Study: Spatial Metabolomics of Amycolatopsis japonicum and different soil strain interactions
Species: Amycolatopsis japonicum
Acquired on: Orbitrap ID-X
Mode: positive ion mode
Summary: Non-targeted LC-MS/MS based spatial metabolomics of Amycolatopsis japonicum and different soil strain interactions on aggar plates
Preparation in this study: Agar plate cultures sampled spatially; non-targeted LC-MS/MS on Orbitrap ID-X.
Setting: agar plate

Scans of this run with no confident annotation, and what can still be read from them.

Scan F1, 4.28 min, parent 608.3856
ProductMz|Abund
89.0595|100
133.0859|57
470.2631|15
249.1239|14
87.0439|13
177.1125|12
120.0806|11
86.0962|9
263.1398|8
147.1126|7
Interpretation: [M+NH4]+ of C26H54O14, probably HO-PEG13-OH, OCCOCCOCCOCCOCCOCCOCCOCCOCCOCCOCCOCCOCCO.
Assigned peaks: m/z 87.0439 C4H7O2+; m/z 89.0595 C4H9O2+ (*CCOCCO); m/z 133.0859 C6H13O3+ (*CCOCCOCCO); m/z 177.1125 C8H17O4+ (*CCOCCOCCOCCO)
Candidates for C26H54O14 [M+NH4]+, with the chance of each: HO-PEG13-OH, OCCOCCOCCOCCOCCOCCOCCOCCOCCOCCOCCOCCOCCO, p=80%; none of these, p=20%

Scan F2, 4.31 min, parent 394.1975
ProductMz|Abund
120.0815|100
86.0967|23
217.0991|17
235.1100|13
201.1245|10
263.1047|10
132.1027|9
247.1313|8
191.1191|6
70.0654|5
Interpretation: Likely formula C19H27N3O6 ([M+H]+, ion C19H28N3O6+).
Assigned peaks: m/z 70.0654 C4H8N+; m/z 86.0967 C5H12N+; m/z 120.0815 C8H10N+; m/z 132.1027 C6H14NO2+; m/z 263.1047 C16H13N3O+•
Candidates for C19H27N3O6 [M+H]+, with the chance of each: Phe-Asp-Ile, CCC(C)C(NC(=O)C(CC(=O)O)NC(=O)C(N)Cc1ccccc1)C(=O)O, p=19%; Phe-Asp-Leu, CC(C)CC(NC(=O)C(CC(=O)O)NC(=O)C(N)Cc1ccccc1)C(=O)O, p=13%; none of these, p=68%

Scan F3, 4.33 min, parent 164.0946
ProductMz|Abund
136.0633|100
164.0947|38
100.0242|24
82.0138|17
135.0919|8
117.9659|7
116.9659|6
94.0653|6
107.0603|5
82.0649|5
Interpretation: Precursor loses C2H4 to 136.0633. Small ions: 135.0919 C8H11N2+, 107.0603 C6H7N2+, 94.0653 C6H8N+. Formula: undetermined. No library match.

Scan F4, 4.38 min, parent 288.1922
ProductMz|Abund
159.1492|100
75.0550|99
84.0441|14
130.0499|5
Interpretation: Tentative composition C13H26N3O4+. This ion alone may not settle the call.
Assigned peaks: m/z 75.0550 C2H7N2O+; m/z 84.0441 C4H6NO+; m/z 130.0499 C5H8NO3+; m/z 159.1492 C8H19N2O+

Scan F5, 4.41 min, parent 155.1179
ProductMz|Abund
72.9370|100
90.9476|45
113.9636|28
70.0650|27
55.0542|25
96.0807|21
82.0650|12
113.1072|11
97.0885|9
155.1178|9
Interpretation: Tentative composition C8H15N2O+. Some main peaks are unassigned, so the spectrum may be mixed.

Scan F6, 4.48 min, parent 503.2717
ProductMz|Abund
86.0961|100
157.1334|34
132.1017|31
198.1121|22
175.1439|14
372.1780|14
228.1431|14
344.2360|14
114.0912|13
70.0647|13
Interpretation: Likely formula C22H38N4O9 ([M+H]+, ion C22H39N4O9+). A better scan would help confirm this.
Assigned peaks: m/z 70.0647 C4H8N+; m/z 86.0961 C5H12N+; m/z 114.0912 C6H12NO+; m/z 132.1017 C6H14NO2+; m/z 157.1334 C8H17N2O+; m/z 175.1439 C8H19N2O2+; m/z 198.1121 C10H16NO3+
Candidates for C22H38N4O9 [M+H]+, with the chance of each: CC(C)CC(N)C(=O)NC(CCC(=O)O)C(=O)NC(CCC(=O)O)C(=O)NC(CC(C)C)C(=O)O, p=24%; none of these, p=76%

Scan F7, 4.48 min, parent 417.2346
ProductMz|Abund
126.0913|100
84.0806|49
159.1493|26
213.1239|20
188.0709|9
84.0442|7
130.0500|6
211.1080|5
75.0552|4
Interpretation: Tentative composition C18H33N4O7+. This spectrum alone may not be enough to confirm it.
Assigned peaks: m/z 75.0552 C2H7N2O+; m/z 84.0442 C4H6NO+; m/z 84.0806 C5H10N+; m/z 126.0913 C7H12NO+; m/z 130.0500 C5H8NO3+; m/z 159.1493 C8H19N2O+; m/z 188.0709 C11H10NO2+; m/z 211.1080 C10H15N2O3+; m/z 213.1239 C10H17N2O3+

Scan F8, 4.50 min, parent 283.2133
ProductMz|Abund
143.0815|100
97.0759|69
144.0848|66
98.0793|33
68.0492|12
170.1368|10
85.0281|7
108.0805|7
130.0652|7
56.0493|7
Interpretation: Small ions: 143.0815 C6H11N2O2+, 108.0805 C7H10N+, 97.0759 C5H9N2+, 68.0492 C4H6N+, 56.0493 C3H6N+. Formula: undetermined. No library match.
